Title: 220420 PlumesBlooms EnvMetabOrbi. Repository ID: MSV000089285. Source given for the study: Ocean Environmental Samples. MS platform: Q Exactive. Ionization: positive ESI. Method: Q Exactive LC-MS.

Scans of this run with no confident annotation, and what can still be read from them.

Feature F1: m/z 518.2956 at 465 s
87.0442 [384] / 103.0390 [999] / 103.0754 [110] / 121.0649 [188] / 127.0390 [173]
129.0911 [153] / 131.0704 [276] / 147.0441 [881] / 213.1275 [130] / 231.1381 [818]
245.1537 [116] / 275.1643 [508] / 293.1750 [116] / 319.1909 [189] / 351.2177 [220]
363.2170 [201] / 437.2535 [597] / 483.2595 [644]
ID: C25H44NO10+; most likely C25H40O10 as [M+NH4]+. No structure assigned. Estimated probability 0.89.
Assigned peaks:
  m/z 87.0442 C4H7O2+
  m/z 103.0390 C4H7O3+
  m/z 103.0754 C5H11O2+
  m/z 121.0649 C8H9O+
  m/z 127.0390 C6H7O3+
  m/z 129.0911 C7H13O2+
  m/z 131.0704 C6H11O3+
  m/z 147.0441 C9H7O2+
  m/z 213.1275 C15H17O+
  m/z 231.1381 C15H19O2+
  m/z 245.1537 C16H21O2+
  m/z 275.1643 C17H23O3+
  m/z 293.1750 C17H25O4+
  m/z 351.2177 C20H31O5+
  m/z 437.2535 C24H37O7+
  m/z 483.2595 C25H39O9+

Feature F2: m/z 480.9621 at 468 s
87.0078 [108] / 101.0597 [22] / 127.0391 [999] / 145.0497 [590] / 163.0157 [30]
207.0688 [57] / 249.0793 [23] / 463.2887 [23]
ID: Small ions: 145.0497 C6H9O4+, 127.0391 C6H7O3+, 87.0078 C3H3O3+.

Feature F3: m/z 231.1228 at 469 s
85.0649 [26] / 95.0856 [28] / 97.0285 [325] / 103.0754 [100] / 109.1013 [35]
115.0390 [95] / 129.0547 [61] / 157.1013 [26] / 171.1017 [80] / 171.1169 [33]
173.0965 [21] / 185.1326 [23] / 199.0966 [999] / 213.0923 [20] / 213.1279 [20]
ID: C11H19O5+; most likely C11H18O5 as [M+H]+. No structure assigned. Estimated probability 0.85.
Assigned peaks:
  m/z 97.0285 C5H5O2+
  m/z 103.0754 C5H11O2+
  m/z 115.0390 C5H7O3+
  m/z 129.0547 C6H9O3+
  m/z 171.1017 C9H15O3+
  m/z 199.0966 C10H15O4+

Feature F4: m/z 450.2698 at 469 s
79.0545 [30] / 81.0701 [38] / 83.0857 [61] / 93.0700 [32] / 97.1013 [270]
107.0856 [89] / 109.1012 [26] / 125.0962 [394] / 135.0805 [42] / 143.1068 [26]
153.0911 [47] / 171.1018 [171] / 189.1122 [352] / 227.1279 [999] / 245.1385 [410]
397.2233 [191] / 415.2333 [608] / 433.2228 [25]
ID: Tentative composition C21H40NO9+.
Assigned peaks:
  m/z 83.0857 C6H11+
  m/z 97.1013 C7H13+
  m/z 107.0856 C8H11+
  m/z 125.0962 C8H13O+
  m/z 135.0805 C9H11O+
  m/z 153.0911 C9H13O2+
  m/z 171.1018 C9H15O3+
  m/z 189.1122 C9H17O4+
  m/z 227.1279 C12H19O4+
  m/z 245.1385 C12H21O5+
  m/z 397.2233 C21H33O7+
  m/z 415.2333 C21H35O8+

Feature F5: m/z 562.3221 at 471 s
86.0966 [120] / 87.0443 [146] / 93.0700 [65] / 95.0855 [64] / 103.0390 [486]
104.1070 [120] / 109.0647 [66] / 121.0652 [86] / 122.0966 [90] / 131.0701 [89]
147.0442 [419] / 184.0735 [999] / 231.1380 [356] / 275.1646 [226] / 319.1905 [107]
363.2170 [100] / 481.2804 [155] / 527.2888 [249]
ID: Small ions: 131.0701 C6H11O3+, 122.0966 C8H12N+, 121.0652 C8H9O+, 109.0647 C7H9O+, 104.1070 C5H14NO+, 103.0390 C4H7O3+, 95.0855 C7H11+, 93.0700 C7H9+, 87.0443 C4H7O2+, 86.0966 C5H12N+.

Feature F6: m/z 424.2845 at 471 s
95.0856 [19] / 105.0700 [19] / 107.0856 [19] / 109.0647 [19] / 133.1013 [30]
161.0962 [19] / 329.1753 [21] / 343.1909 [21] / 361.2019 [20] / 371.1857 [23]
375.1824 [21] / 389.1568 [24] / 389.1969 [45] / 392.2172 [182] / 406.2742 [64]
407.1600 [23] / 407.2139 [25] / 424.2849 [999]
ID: Tentative composition C27H38NO3+.

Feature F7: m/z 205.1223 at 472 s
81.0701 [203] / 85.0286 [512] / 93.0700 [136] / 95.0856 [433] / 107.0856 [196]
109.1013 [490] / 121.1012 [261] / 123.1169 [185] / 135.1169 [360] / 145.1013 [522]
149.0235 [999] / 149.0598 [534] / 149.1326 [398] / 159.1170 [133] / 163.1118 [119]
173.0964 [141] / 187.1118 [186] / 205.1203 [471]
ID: Ion formula C13H17O2+; adduct and structure open. Estimated probability 0.99.
Assigned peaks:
  m/z 81.0701 C6H9+
  m/z 85.0286 C4H5O2+
  m/z 93.0700 C7H9+
  m/z 95.0856 C7H11+
  m/z 107.0856 C8H11+
  m/z 109.1013 C8H13+
  m/z 121.1012 C9H13+
  m/z 123.1169 C9H15+
  m/z 135.1169 C10H15+
  m/z 145.1013 C11H13+
  m/z 149.0598 C9H9O2+
  m/z 149.1326 C11H17+
  m/z 159.1170 C12H15+
  m/z 163.1118 C11H15O+
  m/z 173.0964 C12H13O+
  m/z 187.1118 C13H15O+
  m/z 205.1203 C13H17O2+ (precursor)

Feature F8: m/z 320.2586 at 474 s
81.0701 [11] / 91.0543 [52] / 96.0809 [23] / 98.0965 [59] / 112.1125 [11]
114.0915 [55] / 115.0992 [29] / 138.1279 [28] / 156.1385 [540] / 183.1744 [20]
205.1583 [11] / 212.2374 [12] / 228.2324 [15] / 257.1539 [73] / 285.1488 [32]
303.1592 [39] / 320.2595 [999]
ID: C20H34NO2+; most likely C20H33NO2 as [M+H]+. No structure assigned. Class: Benzene and substituted derivatives. Estimated probability 0.87.
Assigned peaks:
  m/z 91.0543 C7H7+
  m/z 96.0809 C6H10N+
  m/z 98.0965 C6H12N+
  m/z 114.0915 C6H12NO+
  m/z 138.1279 C9H16N+
  m/z 156.1385 C9H18NO+
  m/z 320.2595 C20H34NO2+ (precursor)

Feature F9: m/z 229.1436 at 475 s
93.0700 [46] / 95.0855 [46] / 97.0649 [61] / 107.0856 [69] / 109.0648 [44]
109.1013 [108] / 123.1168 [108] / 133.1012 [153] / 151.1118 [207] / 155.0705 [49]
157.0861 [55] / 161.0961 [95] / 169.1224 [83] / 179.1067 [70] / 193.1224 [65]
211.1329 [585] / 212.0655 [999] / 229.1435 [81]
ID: C12H21O4+; most likely C12H20O4 as [M+H]+. No structure assigned. Estimated probability 0.95.
Assigned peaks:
  m/z 93.0700 C7H9+
  m/z 95.0855 C7H11+
  m/z 97.0649 C6H9O+
  m/z 107.0856 C8H11+
  m/z 109.0648 C7H9O+
  m/z 109.1013 C8H13+
  m/z 123.1168 C9H15+
  m/z 133.1012 C10H13+
  m/z 151.1118 C10H15O+
  m/z 155.0705 C8H11O3+
  m/z 157.0861 C8H13O3+
  m/z 161.0961 C11H13O+
  m/z 169.1224 C10H17O2+
  m/z 179.1067 C11H15O2+
  m/z 193.1224 C12H17O2+
  m/z 211.1329 C12H19O3+
  m/z 229.1435 C12H21O4+ (precursor)

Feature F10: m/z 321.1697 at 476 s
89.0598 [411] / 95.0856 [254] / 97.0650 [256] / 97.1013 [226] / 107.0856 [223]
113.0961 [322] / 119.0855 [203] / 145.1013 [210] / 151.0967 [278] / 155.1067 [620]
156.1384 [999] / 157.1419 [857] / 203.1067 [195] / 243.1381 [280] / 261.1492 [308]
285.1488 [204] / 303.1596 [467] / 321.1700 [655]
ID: C18H25O5+; most likely C18H24O5 as [M+H]+. No structure assigned. Estimated probability 0.84.
Assigned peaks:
  m/z 95.0856 C7H11+
  m/z 97.0650 C6H9O+
  m/z 97.1013 C7H13+
  m/z 107.0856 C8H11+
  m/z 113.0961 C7H13O+
  m/z 119.0855 C9H11+
  m/z 145.1013 C11H13+
  m/z 151.0967 C6H15O4+
  m/z 155.1067 C9H15O2+
  m/z 203.1067 C13H15O2+
  m/z 243.1381 C16H19O2+
  m/z 261.1492 C16H21O3+
  m/z 285.1488 C18H21O3+
  m/z 303.1596 C18H23O4+
  m/z 321.1700 C18H25O5+ (precursor)

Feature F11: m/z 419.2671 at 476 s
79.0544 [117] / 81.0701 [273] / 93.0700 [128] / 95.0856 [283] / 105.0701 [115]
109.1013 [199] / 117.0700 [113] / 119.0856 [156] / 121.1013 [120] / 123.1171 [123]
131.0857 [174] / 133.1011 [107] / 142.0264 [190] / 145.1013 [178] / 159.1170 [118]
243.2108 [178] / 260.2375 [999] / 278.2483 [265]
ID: C20H40N2O5P+; most likely C20H39N2O5P as [M+H]+. No structure assigned. Class: Organic phosphoric acids and derivatives. Estimated probability 0.90.
Ranked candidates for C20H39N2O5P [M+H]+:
  CCCCCCCC=CC=CCCC=CC(O)C(N)COP(=O)(O)OCCN (in silico), p=0.18
  other, p=0.82
Assigned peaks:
  m/z 79.0544 C6H7+
  m/z 81.0701 C6H9+
  m/z 93.0700 C7H9+
  m/z 95.0856 C7H11+
  m/z 105.0701 C8H9+
  m/z 109.1013 C8H13+
  m/z 117.0700 C9H9+
  m/z 119.0856 C9H11+
  m/z 121.1013 C9H13+
  m/z 123.1171 C9H15+
  m/z 131.0857 C10H11+
  m/z 133.1011 C10H13+
  m/z 142.0264 C2H9NO4P+
  m/z 145.1013 C11H13+
  m/z 159.1170 C12H15+
  m/z 243.2108 C18H27+
  m/z 260.2375 C18H30N+
  m/z 278.2483 C18H32NO+

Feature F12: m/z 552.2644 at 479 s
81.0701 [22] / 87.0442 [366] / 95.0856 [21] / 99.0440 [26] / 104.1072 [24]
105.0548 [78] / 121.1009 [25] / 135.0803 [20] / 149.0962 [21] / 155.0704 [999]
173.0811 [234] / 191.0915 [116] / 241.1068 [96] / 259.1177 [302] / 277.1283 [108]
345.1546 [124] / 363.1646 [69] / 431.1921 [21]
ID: Likely CC(O)CC(=O)OC(C)CC(=O)OC(C)CC(=O)OC(C)CC(=O)OC(C)CC(=O)OC(C)CC(=O)O (C24H38O13, [M+NH4]+). Estimated probability 0.75.
Ranked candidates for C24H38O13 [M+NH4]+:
  CC(O)CC(=O)OC(C)CC(=O)OC(C)CC(=O)OC(C)CC(=O)OC(C)CC(=O)OC(C)CC(=O)O, p=0.75
  other, p=0.25
Assigned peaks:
  m/z 87.0442 C4H7O2+
  m/z 105.0548 C4H9O3+
  m/z 155.0704 C8H11O3+
  m/z 173.0811 C8H13O4+
  m/z 191.0915 C8H15O5+
  m/z 241.1068 C12H17O5+
  m/z 259.1177 C12H19O6+
  m/z 277.1283 C12H21O7+
  m/z 345.1546 C16H25O8+
  m/z 363.1646 C16H27O9+

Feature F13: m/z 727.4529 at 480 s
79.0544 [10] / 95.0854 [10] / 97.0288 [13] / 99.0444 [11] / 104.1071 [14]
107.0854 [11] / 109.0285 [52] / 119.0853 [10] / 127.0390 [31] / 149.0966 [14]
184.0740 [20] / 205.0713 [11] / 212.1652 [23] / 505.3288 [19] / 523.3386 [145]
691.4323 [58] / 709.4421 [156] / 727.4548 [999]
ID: Mass differences fit H2O to 709.4421, 2 H2O to 691.4323. Formula candidates: C41H63N2O9+, score 0.75. If right, neutral C41H62N2O9, [M+H]+. Under C41H63N2O9+: fragment formulas: 709.4421 C41H61N2O8+, 691.4323 C41H59N2O7+, 523.3386 C28H47N2O7+, 505.3288 C28H45N2O6+, 212.1652 C12H22NO2+, 205.0713 C8H13O6+, 149.0966 C10H13O+, 127.0390 C6H7O3+, 119.0853 C9H11+, 109.0285 C6H5O2+, 107.0854 C8H11+, 104.1071 C5H14NO+, 99.0444 C5H7O2+, 97.0288 C5H5O2+, 95.0854 C7H11+, 79.0544 C6H7+.

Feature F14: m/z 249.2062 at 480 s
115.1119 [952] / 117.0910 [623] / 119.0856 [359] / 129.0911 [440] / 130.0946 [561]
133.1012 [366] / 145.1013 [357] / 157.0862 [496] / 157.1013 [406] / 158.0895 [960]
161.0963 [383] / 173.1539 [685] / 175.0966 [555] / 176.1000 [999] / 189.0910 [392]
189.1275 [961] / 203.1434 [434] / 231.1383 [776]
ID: Ion formula C13H29O4+; adduct and structure open. A better scan would help confirm this. Some main peaks are unassigned, so the spectrum may be mixed.

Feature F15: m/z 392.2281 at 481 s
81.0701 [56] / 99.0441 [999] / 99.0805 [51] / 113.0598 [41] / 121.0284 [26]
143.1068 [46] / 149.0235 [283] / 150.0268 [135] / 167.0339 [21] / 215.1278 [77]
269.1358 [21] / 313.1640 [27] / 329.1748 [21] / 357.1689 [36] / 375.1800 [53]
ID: Tentative composition C18H34NO8+. Estimated probability 0.57.
Assigned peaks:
  m/z 81.0701 C6H9+
  m/z 99.0441 C5H7O2+
  m/z 99.0805 C6H11O+
  m/z 113.0598 C6H9O2+
  m/z 143.1068 C8H15O2+
  m/z 149.0235 C8H5O3+
  m/z 215.1278 C11H19O4+

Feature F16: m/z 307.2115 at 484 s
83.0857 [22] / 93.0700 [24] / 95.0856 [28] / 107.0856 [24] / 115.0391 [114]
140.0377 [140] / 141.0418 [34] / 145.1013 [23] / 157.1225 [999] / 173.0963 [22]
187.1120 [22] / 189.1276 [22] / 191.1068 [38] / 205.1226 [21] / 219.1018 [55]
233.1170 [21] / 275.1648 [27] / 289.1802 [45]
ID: Likely 2-[2-[2-(2-hydroxyethoxy)ethoxy]ethoxy]ethyl heptanoate, CCCCCCC(=O)OCCOCCOCCOCCO (C15H30O6, [M+H]+). Estimated probability 0.71.
Ranked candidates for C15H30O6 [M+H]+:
  2-[2-[2-(2-hydroxyethoxy)ethoxy]ethoxy]ethyl heptanoate, CCCCCCC(=O)OCCOCCOCCOCCO, p=0.71
  other, p=0.29
Assigned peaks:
  m/z 115.0391 C5H7O3+
  m/z 157.1225 C9H17O2+ from *CCOC(=O)CCCCCC

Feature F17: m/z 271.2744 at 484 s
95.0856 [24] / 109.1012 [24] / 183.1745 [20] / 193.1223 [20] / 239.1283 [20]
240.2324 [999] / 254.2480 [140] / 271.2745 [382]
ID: [M+H]+ of C16H34N2O; a weak lead is N-[3-(methylamino)propyl]dodecanamide, CCCCCCCCCCCC(=O)NCCCNC or something close to it. Estimated probability 0.66.
Ranked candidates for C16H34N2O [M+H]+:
  N-[3-(methylamino)propyl]dodecanamide, CCCCCCCCCCCC(=O)NCCCNC, p=0.66
  other, p=0.34
Assigned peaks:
  m/z 240.2324 C15H30NO+
  m/z 254.2480 C16H32NO+
  m/z 271.2745 C16H35N2O+ (precursor)

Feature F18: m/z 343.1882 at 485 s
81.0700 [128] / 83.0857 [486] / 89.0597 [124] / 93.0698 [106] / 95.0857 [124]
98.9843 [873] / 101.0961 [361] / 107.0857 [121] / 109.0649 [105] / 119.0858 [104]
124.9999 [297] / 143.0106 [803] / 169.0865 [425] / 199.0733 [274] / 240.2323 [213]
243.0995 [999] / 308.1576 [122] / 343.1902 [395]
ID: Tentatively bis(2-butoxyethyl) 2-hydroxyethyl phosphate, CCCCOCCOP(=O)(OCCO)OCCOCCCC (C14H31O7P, [M+H]+). Class: Organic phosphoric acids and derivatives. Estimated probability 0.57.
Ranked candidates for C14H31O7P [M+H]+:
  bis(2-butoxyethyl) 2-hydroxyethyl phosphate, CCCCOCCOP(=O)(OCCO)OCCOCCCC, p=0.57
  CCCCOCCOCCOP(=O)(O)OCCOCCCC (in silico), p=0.05
  other, p=0.38
Assigned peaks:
  m/z 81.0700 C6H9+
  m/z 83.0857 C6H11+
  m/z 89.0597 C4H9O2+
  m/z 93.0698 C7H9+
  m/z 95.0857 C7H11+
  m/z 98.9843 H4O4P+
  m/z 101.0961 C6H13O+
  m/z 107.0857 C8H11+
  m/z 109.0649 C7H9O+
  m/z 119.0858 C9H11+
  m/z 124.9999 C2H6O4P+
  m/z 143.0106 C2H8O5P+
  m/z 169.0865 C9H13O3+
  m/z 199.0733 C6H16O5P+
  m/z 243.0995 C8H20O6P+
  m/z 343.1902 C14H32O7P+ (precursor)

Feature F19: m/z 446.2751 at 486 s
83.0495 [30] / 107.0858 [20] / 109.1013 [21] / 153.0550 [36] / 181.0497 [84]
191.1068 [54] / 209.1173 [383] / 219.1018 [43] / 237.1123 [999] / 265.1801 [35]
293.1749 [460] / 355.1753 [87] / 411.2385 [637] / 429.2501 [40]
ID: C22H40NO8+; most likely C22H36O8 as [M+NH4]+. No structure assigned. Estimated probability 0.80.
Assigned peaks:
  m/z 181.0497 C9H9O4+
  m/z 191.1068 C12H15O2+
  m/z 209.1173 C12H17O3+
  m/z 219.1018 C13H15O3+
  m/z 237.1123 C13H17O4+
  m/z 411.2385 C22H35O7+

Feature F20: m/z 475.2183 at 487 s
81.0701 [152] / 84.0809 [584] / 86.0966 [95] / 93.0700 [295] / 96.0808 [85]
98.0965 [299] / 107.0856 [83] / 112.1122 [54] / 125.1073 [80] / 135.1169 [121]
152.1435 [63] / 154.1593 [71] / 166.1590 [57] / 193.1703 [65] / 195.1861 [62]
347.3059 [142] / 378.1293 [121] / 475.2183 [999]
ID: Small ions: 166.1590 C11H20N+, 154.1593 C10H20N+, 152.1435 C10H18N+, 135.1169 C10H15+, 125.1073 C7H13N2+, 112.1122 C7H14N+, 107.0856 C8H11+, 98.0965 C6H12N+, 96.0808 C6H10N+, 93.0700 C7H9+, 86.0966 C5H12N+, 84.0809 C5H10N+, 81.0701 C6H9+.

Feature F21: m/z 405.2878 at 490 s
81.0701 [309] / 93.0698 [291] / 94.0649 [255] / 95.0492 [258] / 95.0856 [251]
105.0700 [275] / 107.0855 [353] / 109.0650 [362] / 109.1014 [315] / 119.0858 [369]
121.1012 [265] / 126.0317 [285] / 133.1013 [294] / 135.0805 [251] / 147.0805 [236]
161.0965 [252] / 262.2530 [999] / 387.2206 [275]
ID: Small ions: 135.0805 C9H11O+, 133.1013 C10H13+, 121.1012 C9H13+, 119.0858 C9H11+, 109.1014 C8H13+, 109.0650 C7H9O+, 107.0855 C8H11+, 105.0700 C8H9+, 95.0856 C7H11+, 95.0492 C6H7O+, 94.0649 C6H8N+, 93.0698 C7H9+, 81.0701 C6H9+.

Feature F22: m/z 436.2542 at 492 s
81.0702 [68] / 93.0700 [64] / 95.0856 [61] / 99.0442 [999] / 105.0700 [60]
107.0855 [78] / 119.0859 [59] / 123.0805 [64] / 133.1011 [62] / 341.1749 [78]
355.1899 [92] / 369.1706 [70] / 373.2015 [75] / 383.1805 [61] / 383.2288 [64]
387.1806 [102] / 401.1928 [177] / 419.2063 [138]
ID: Likely (AA-BD)2 linear, O=C(O)CCCCC(=O)OCCCCOC(=O)CCCCC(=O)OCCCCO or a close isomer (C20H34O9, [M+NH4]+). A better scan would help confirm this. Estimated probability 0.82.
Assigned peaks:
  m/z 81.0702 C6H9+
  m/z 93.0700 C7H9+
  m/z 95.0856 C7H11+
  m/z 99.0442 C5H7O2+
  m/z 105.0700 C8H9+
  m/z 107.0855 C8H11+
  m/z 119.0859 C9H11+
  m/z 123.0805 C8H11O+
  m/z 133.1011 C10H13+
  m/z 383.2288 C17H35O9+

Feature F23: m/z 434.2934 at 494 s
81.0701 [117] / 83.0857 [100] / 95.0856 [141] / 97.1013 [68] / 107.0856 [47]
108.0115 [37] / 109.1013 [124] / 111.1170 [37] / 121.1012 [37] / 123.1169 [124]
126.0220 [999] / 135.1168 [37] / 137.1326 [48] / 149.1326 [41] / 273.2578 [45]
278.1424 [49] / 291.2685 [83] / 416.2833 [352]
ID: A weak lead: FA 20:1;O amide of taurine, C22H43NO5S, [M+H]+. Estimated probability 0.78.
Assigned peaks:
  m/z 81.0701 C6H9+
  m/z 83.0857 C6H11+
  m/z 95.0856 C7H11+
  m/z 97.1013 C7H13+
  m/z 107.0856 C8H11+
  m/z 109.1013 C8H13+
  m/z 123.1169 C9H15+
  m/z 126.0220 C2H8NO3S+
  m/z 137.1326 C10H17+
  m/z 149.1326 C11H17+
  m/z 273.2578 C20H33+
  m/z 278.1424 C12H24NO4S+
  m/z 291.2685 C20H35O+
  m/z 416.2833 C22H42NO4S+

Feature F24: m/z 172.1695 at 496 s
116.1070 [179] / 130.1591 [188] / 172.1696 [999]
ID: C10H22NO+; most likely C10H21NO as [M+H]+. No structure assigned. Class: Carboxylic acids and derivatives. Estimated probability 0.99.
Ranked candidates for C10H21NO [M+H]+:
  N,N-Dibutylacetamide, CCCCN(CCCC)C(C)=O, p=0.39
  other, p=0.61
Assigned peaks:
  m/z 116.1070 C6H14NO+
  m/z 130.1591 C8H20N+
  m/z 172.1696 C10H22NO+ (precursor)

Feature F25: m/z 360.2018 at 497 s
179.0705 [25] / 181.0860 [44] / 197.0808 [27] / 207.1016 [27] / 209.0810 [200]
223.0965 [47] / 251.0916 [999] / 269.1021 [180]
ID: Tentative composition C17H30NO7+. A better scan would help confirm this. Some main peaks are unassigned, so the spectrum may be mixed.
